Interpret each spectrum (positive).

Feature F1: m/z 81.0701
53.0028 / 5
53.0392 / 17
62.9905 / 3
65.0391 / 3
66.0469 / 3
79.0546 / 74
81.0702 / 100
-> Composition C6H9+; not identified further. RT 3.4 min.

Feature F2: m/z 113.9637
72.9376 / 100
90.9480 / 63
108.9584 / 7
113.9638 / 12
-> Likely iron adduct ion: FeC2H4NO+. (p = 0.97). RT 3.4 min.

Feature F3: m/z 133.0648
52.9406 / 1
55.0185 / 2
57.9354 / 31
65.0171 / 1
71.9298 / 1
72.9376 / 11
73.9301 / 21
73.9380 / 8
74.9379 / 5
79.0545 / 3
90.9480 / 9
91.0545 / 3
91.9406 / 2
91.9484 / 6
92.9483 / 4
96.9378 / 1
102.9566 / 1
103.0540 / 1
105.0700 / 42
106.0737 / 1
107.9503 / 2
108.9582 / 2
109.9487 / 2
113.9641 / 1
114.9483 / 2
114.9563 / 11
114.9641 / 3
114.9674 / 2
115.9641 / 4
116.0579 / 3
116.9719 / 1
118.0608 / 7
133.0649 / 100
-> Composition C9H9O+; not identified further. RT 3.4 min.

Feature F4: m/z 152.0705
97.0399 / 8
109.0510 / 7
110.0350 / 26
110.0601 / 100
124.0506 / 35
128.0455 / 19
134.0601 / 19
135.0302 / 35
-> [M+H]+ of C8H9NO2; best candidate, uncertain: Acetaminophen, CC(=O)Nc1ccc(O)cc1. (p = 0.56). RT 3.4 min.
Annotated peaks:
  110.0601 C6H8NO+ (C2H2O lost)
  134.0601 C8H8NO+ (H2O lost)
Possible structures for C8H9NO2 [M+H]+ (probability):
  Acetaminophen, CC(=O)Nc1ccc(O)cc1: 0.56
  1-(5-amino-2-hydroxyphenyl)ethanone, CC(=O)c1cc(N)ccc1O: 0.04
  2-Acetamidophenol, CC(=O)Nc1ccccc1O: 0.04
  none of these: 0.36

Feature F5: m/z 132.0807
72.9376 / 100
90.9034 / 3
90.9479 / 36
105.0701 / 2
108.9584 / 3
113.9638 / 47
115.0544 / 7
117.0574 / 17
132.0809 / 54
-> Ion formula probably C9H10N+. Much of the strong signal is not assigned to this ion. RT 3.4 min.

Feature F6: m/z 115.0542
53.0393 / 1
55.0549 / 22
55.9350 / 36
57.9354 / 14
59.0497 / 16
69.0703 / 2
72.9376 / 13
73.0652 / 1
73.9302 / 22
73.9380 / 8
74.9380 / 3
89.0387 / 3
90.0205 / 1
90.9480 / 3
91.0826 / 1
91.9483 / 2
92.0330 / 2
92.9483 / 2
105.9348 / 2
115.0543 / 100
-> Composition C9H7+; not identified further. This ion alone may not settle the call. RT 3.4 min.

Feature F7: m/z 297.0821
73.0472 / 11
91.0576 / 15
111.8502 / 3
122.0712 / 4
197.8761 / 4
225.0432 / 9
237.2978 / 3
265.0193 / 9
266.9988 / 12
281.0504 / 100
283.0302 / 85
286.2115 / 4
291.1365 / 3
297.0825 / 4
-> Likely iron adduct ion: FeC10H25O4S+. (p = 0.68). RT 3.4 min.

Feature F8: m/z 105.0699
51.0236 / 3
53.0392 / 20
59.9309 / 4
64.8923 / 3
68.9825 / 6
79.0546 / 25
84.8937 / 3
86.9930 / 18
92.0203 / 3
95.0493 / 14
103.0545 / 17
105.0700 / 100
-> Composition C8H9+; not identified further. May be an in-source fragment. RT 3.4 min.

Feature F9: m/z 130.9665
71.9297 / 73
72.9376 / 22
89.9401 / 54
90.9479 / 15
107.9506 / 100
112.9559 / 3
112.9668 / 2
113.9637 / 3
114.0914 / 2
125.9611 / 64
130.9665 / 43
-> Likely inorganic or metal-containing ion. (p = 0.80). RT 3.4 min.

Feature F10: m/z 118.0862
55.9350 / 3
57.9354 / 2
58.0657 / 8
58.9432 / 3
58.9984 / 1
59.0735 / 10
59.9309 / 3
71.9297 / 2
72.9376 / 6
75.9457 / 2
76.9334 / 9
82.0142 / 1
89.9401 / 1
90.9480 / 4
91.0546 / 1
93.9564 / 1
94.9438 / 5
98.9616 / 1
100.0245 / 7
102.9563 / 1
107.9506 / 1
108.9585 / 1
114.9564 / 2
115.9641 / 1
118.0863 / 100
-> Composition C5H12NO2+; not identified further. RT 3.4 min.

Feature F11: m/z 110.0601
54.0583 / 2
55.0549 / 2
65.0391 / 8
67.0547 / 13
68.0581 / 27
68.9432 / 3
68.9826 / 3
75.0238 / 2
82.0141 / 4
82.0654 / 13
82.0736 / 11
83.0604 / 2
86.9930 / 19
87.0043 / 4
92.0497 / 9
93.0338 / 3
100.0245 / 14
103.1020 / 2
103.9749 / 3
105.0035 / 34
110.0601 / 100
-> Ion C6H8NO+, likely [M+H]+ of C6H7NO; structure open. RT 3.5 min.

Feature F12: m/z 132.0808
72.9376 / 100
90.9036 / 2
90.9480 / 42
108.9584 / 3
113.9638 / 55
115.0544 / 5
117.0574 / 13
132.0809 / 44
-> Ion formula probably C9H10N+. Much of the strong signal is not assigned to this ion. RT 3.5 min.

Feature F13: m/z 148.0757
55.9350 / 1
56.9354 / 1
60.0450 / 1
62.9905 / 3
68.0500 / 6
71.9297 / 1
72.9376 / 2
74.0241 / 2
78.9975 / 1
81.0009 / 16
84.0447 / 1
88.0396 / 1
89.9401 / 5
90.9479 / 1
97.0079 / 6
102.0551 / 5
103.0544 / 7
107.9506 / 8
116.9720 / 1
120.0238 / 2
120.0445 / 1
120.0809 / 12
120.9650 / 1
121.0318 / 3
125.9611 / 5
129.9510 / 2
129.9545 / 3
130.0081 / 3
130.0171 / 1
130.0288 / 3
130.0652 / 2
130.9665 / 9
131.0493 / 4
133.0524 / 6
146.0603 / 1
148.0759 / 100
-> Ion C9H10NO+, likely [M+H]+ of C9H9NO; structure open. RT 3.5 min.

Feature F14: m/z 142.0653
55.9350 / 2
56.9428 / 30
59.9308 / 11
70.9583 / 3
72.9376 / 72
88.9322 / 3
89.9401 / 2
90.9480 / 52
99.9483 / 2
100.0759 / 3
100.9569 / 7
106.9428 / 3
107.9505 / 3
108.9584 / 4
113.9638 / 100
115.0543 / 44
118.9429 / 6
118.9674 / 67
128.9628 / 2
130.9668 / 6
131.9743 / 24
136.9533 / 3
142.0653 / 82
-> Neutral losses: HCN to 115.0543. Low-mass fragments fit 115.0543 C9H7+. No confident formula. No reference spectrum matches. RT 3.5 min.

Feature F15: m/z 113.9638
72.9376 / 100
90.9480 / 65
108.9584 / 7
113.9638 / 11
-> Likely iron adduct ion: FeC2H4NO+. (p = 0.97). RT 3.5 min.

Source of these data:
Organism or sample type: Caenorhabditis elegans
Instrument: Q Exactive HF
Sample: method: positive mode, MS2 top10; material: worm body (endo-metabolome); strain: N2 (wild type); genotype: wild type
Project: Serotonin biosynthesis and metabolism in C. elegans
Accession: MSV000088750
